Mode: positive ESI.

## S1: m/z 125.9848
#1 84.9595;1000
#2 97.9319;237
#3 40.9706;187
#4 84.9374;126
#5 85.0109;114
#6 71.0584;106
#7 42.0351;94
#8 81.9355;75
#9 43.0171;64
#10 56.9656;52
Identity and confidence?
Reads as inorganic or metal-containing ion. It comes off at 277 s.

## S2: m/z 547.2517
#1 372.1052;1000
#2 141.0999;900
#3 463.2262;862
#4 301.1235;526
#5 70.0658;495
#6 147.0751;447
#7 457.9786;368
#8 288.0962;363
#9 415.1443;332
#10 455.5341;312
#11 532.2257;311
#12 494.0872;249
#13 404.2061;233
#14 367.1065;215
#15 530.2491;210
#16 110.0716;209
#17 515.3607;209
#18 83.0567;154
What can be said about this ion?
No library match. No confident formula. Fragments with one fitting formula: 147.0751 C5H11N2O3+, 70.0658 C4H8N+. It comes off at 278 s.

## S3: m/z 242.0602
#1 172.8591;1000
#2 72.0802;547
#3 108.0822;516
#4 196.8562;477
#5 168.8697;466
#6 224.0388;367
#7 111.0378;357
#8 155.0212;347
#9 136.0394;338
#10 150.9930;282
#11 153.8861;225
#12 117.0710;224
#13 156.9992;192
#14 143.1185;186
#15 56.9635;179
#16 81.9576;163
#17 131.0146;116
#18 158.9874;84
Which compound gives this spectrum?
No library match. No confident formula. Fragments with one fitting formula: 72.0802 C4H10N+. It comes off at 279 s.

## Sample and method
Organism: Homo sapiens
Acquired on: 6545 Q-TOF LC/MS
Method: reversed-phase LC
Dose: 5 uL injection
Title: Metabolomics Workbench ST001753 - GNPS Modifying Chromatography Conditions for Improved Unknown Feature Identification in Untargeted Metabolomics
